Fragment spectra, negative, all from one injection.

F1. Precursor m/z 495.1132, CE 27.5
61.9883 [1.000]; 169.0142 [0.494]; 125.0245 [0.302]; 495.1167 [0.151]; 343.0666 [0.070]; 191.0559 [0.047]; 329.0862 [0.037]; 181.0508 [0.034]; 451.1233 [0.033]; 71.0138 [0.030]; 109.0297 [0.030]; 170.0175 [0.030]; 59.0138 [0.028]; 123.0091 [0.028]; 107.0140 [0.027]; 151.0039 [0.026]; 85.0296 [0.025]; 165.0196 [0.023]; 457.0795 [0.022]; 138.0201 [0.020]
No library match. Candidate ion formulas, none certain: C16H24N4O12P-, score 0.13. Fragments with one fitting formula: 125.0245 C6H5O3-.

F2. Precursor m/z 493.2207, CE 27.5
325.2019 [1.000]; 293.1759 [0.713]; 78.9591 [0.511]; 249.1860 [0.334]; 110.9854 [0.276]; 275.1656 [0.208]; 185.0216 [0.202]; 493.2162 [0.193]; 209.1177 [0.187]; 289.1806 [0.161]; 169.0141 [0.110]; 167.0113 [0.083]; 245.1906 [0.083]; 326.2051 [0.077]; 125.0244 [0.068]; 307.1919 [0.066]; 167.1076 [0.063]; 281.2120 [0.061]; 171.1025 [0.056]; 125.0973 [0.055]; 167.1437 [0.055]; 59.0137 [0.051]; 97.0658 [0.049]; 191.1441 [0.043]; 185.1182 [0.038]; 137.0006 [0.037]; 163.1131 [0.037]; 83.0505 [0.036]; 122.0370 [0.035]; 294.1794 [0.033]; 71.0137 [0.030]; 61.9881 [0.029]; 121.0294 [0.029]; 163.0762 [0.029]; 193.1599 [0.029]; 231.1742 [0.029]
Ion formula probably C22H38O10P-.
Peak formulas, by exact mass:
493.2162: precursor
325.2019: C18H29O5-
307.1919: C18H27O4-
293.1759: C17H25O4-
289.1806: C18H25O3-
281.2120: C17H29O3-
275.1656: C17H23O3-
249.1860: C16H25O2-
245.1906: C17H25O-
209.1177: C12H17O3-
191.1441: C13H19O-
185.0216: C4H10O6P-
171.1025: C9H15O3-
169.0141: C7H5O5-
167.1437: C11H19O-
167.1076: C10H15O2-
167.0113: C4H8O5P-
125.0973: C8H13O-
125.0244: C6H5O3-
110.9854: CH4O4P-
97.0658: C6H9O-
78.9591: O3P-
59.0137: C2H3O2-

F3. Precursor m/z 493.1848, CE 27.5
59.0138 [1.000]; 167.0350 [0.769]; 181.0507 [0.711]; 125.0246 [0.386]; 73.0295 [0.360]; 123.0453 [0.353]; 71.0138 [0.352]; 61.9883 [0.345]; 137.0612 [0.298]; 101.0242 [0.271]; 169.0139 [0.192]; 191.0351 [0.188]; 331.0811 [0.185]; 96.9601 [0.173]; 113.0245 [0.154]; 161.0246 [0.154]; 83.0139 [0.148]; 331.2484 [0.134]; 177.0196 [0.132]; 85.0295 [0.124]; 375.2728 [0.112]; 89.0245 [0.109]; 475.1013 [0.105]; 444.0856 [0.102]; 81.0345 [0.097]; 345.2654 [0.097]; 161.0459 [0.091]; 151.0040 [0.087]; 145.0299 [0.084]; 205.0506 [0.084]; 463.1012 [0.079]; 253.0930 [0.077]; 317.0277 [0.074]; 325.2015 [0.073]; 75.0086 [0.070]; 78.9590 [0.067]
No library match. No formula scored well. Fragments with one fitting formula: 161.0459 C6H9O5-, 137.0612 C8H9O2-, 125.0246 C6H5O3-, 123.0453 C7H7O2-, 113.0245 C5H5O3-, 101.0242 C4H5O3-, 89.0245 C3H5O3-, 85.0295 C4H5O2-, 83.0139 C4H3O2-, 81.0345 C5H5O-, 75.0086 C2H3O3-, 73.0295 C3H5O2-, 71.0138 C3H3O2-, 59.0138 C2H3O2-. Possible markers: 113.0245 (hexuronic acid or hexose fragment).

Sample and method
Source given for the study: Calliandra haematocephala
Acquired on: Q Exactive
Study: Reference metabolome of Calliandra haematocephala, several tissues, redundant spectra removed
